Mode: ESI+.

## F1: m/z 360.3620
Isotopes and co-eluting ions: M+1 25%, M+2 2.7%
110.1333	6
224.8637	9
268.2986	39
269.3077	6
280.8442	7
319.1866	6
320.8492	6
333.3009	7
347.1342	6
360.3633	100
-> Tentatively Cetalkonium, CCCCCCCCCCCCCCCC[N+](C)(C)Cc1ccccc1 or a related isomer (C25H46N, [M]+). It comes off at 376 s. CE 15.

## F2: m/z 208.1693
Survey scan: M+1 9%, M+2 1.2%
101.0168	5
129.9966	5
135.0697	5
162.0926	12
176.1062	13
178.1176	14
178.1235	26	C11H16NO+ (loss of C2H6)
192.1380	64	C12H18NO+ (loss of CH4)
193.1468	17	C12H19NO+•
208.1699	100	C13H22NO+ precursor
-> Best ion formula, uncertain: C13H22NO+. It comes off at 387 s. CE 15.
Structure candidates for C13H21NO [M+H]+, most likely first: 3,6-ditert-butyl-1H-pyridin-2-one, CC(C)(C)c1ccc(C(C)(C)C)c(=O)[nH]1, p=19%; 2,6-ditert-butyl-1H-pyridin-4-one, CC(C)(C)c1cc(=O)cc(C(C)(C)C)[nH]1, p=4%; not listed, p=77%

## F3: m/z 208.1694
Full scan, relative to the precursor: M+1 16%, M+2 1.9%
162.0904	19
163.0918	8
176.1064	14
177.1153	8
178.1239	35	C11H16NO+ (loss of C2H6)
192.1373	62	C12H18NO+ (loss of CH4)
193.1319	8
193.1451	65	C12H19NO+•
194.1488	10
208.1701	100	C13H22NO+ precursor
-> C13H22NO+; most likely C13H21NO as [M+H]+. No structure assigned. A better scan would help confirm this. It comes off at 419 s. CE 15.

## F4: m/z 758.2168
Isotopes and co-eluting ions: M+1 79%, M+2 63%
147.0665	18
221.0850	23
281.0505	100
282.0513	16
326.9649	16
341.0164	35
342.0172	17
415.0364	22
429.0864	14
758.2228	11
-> Likely siloxane background ion. It comes off at 351 s. CE 15.

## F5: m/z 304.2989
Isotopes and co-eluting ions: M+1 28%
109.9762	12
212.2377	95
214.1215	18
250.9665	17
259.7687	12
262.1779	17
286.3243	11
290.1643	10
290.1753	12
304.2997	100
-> Tentatively Benzododecinium, CCCCCCCCCCCC[N+](C)(C)Cc1ccccc1 or a related isomer (C21H38N, [M]+). It comes off at 480 s. CE 15.

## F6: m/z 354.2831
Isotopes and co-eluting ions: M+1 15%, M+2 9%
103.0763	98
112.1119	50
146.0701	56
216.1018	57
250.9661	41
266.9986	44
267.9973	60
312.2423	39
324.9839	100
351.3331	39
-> Low-mass fragments fit 112.1119 C7H14N+, 103.0763 C5H11O2+. It comes off at 485 s. CE 15.

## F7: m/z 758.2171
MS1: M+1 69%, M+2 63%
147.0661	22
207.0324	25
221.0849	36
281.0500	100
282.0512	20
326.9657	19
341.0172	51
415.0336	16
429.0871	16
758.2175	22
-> Likely siloxane background ion. It comes off at 512 s. CE 15.

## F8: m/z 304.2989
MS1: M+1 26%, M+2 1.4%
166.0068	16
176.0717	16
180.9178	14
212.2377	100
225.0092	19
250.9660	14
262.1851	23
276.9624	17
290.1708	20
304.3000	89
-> Tentatively Benzododecinium, CCCCCCCCCCCC[N+](C)(C)Cc1ccccc1 or a related isomer (C21H38N, [M]+). Some main peaks are unassigned, so the spectrum may be mixed. It comes off at 447 s. CE 15.

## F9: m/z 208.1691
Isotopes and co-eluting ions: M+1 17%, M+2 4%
162.0925	24
165.1156	12	C10H15NO+•
176.1097	10
177.1128	24
178.1200	16
178.1250	17
192.1384	70	C12H18NO+ (loss of CH4)
193.1387	12
193.1452	48	C12H19NO+•
208.1699	100	C13H22NO+ precursor
-> Best ion formula, uncertain: C13H22NO+. A better scan would help confirm this. It comes off at 370 s. CE 15.

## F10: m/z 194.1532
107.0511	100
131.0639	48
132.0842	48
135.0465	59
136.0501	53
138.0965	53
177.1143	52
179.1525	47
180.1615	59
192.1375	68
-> Best ion formula, uncertain: C12H20NO+. Some main peaks are unassigned, so the spectrum may be mixed. The spectrum may be mixed. It comes off at 409 s. CE 15.

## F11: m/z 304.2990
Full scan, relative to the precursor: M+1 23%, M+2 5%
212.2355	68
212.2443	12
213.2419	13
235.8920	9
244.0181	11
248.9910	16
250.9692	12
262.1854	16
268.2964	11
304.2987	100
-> Best ion formula, uncertain: C21H38N+. It comes off at 367 s. CE 15.

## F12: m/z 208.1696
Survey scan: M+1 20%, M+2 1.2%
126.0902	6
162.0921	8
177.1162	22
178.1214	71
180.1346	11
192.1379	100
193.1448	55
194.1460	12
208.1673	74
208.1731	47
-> Best ion formula, uncertain: C13H22NO+. A better scan would help confirm this. It comes off at 469 s. CE 15.

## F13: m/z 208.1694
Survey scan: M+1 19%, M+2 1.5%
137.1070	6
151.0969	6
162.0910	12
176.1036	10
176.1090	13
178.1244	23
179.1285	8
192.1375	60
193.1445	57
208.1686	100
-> Best ion formula, uncertain: C13H22NO+. A better scan would help confirm this. It comes off at 452 s. CE 15.

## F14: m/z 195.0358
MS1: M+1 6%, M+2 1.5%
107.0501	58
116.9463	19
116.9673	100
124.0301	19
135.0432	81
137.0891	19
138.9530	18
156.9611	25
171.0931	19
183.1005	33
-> Not annotated. It comes off at 470 s. CE 15.

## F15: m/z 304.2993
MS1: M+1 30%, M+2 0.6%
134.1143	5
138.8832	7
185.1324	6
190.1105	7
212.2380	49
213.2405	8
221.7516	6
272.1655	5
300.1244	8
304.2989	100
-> Tentatively Benzododecinium, CCCCCCCCCCCC[N+](C)(C)Cc1ccccc1 or a related isomer (C21H38N, [M]+). It comes off at 350 s. CE 15.

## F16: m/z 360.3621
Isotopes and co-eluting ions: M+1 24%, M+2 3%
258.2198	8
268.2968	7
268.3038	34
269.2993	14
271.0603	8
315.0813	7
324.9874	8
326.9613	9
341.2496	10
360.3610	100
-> Best ion formula, uncertain: C25H46N+. It comes off at 498 s. CE 15.

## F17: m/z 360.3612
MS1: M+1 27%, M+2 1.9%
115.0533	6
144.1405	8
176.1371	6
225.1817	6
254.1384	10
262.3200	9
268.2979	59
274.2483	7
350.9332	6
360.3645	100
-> Composition C25H46N+; not identified further. It comes off at 359 s. CE 15.

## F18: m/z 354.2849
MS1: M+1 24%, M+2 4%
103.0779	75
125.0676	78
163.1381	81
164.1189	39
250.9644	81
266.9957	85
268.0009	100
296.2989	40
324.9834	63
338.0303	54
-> No confident match or formula. It comes off at 340 s. CE 15.

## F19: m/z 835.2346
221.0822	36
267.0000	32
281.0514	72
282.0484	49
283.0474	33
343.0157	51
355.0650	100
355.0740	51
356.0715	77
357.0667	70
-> Likely siloxane background ion. It comes off at 436 s. CE 15.

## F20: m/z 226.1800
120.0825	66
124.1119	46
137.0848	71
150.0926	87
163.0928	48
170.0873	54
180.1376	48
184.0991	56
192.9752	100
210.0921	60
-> Best ion formula, uncertain: C13H24NO2+. Some main peaks are unassigned, so the spectrum may be mixed. The spectrum may be mixed. It comes off at 511 s. CE 15.

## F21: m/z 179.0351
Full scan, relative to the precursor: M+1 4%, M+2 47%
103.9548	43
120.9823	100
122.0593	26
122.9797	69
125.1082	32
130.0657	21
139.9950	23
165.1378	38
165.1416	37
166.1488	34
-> Unknown. It comes off at 445 s. CE 15.

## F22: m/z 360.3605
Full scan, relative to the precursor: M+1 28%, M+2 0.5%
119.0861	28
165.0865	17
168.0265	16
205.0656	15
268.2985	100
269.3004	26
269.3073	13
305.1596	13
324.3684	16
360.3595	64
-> Candidate ion formulas, none certain: C25H46N+, score 0.11. Low-mass fragments fit 119.0861 C9H11+. It comes off at 393 s. CE 15.

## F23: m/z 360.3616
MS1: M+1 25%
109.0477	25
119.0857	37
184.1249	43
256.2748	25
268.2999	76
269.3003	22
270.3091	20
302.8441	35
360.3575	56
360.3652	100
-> Tentatively Cetalkonium, CCCCCCCCCCCCCCCC[N+](C)(C)Cc1ccccc1 or a related isomer (C25H46N, [M]+). It comes off at 466 s. CE 15.

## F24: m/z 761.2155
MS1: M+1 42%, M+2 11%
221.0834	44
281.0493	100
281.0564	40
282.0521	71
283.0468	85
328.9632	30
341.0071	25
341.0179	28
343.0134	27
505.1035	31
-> Likely siloxane background ion. A better scan would help confirm this. It comes off at 375 s. CE 15.

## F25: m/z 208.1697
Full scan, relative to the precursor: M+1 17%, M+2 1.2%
162.0943	9
165.1143	17	C10H15NO+•
176.1086	13
177.1146	19
178.1225	46	C11H16NO+ (loss of C2H6)
192.1386	66	C12H18NO+ (loss of CH4)
193.1412	29
193.1480	27
193.1542	9
208.1705	100	C13H22NO+ precursor
-> Best ion formula, uncertain: C13H22NO+. It comes off at 338 s. CE 15.
Structure candidates for C13H21NO [M+H]+, most likely first: CC(C)(C)c1ccc(O)c(C(C)(C)C)n1 (in silico), p=13%; not listed, p=87%

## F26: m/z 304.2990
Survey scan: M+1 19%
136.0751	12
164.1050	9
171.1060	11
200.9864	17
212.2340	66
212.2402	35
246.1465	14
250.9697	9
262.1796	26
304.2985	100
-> Best ion formula, uncertain: C21H38N+. Some main peaks are unassigned, so the spectrum may be mixed. It comes off at 433 s. CE 15.

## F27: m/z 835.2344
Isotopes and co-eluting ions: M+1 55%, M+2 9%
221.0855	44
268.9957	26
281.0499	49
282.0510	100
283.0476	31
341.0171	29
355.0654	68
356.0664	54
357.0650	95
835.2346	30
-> Likely siloxane background ion. It comes off at 352 s. CE 15.

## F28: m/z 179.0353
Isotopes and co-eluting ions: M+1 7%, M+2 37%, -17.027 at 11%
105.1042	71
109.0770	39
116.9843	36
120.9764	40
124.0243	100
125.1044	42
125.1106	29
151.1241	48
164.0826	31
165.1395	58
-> Unknown. It comes off at 478 s. CE 15.

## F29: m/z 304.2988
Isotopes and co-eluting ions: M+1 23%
116.0479	7
148.1113	8	C10H14N+
169.9914	7
212.2370	100	C14H30N+ (loss of C7H8)
213.2407	11
250.9702	12
266.9933	8
294.0114	37
302.1320	9
304.2990	89	C21H38N+ precursor
-> Tentatively Benzododecinium, CCCCCCCCCCCC[N+](C)(C)Cc1ccccc1 or a related isomer (C21H38N, [M]+). It comes off at 399 s. CE 15.
Structure candidates for C21H38N [M]+, most likely first: Benzododecinium, CCCCCCCCCCCC[N+](C)(C)Cc1ccccc1, p=56%; not listed, p=44%

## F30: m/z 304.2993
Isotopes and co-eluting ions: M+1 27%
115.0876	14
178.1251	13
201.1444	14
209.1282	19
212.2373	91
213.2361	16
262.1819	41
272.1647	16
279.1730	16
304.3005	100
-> Tentatively Benzododecinium, CCCCCCCCCCCC[N+](C)(C)Cc1ccccc1 or a related isomer (C21H38N, [M]+). Some main peaks are unassigned, so the spectrum may be mixed. It comes off at 497 s. CE 15.

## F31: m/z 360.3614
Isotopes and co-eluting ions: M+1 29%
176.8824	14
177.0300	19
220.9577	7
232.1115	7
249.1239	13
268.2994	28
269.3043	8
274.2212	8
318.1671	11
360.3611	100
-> Tentatively Cetalkonium, CCCCCCCCCCCCCCCC[N+](C)(C)Cc1ccccc1 or a related isomer (C25H46N, [M]+). It comes off at 450 s. CE 15.

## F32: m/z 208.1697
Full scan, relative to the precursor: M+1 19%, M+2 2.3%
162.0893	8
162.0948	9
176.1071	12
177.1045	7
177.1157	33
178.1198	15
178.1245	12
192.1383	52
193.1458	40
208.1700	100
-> Best ion formula, uncertain: C13H22NO+. It comes off at 484 s. CE 15.

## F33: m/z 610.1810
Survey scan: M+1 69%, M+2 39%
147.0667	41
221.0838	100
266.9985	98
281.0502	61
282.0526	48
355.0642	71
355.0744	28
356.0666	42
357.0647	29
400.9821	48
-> Likely siloxane background ion. It comes off at 356 s. CE 15.

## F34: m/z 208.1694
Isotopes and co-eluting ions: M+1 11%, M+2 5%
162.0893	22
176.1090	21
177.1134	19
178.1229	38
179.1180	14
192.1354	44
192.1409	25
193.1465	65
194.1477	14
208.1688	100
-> Best ion formula, uncertain: C13H22NO+. It comes off at 435 s. CE 15.

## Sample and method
Instrument: Waters SYNAPT G2-S
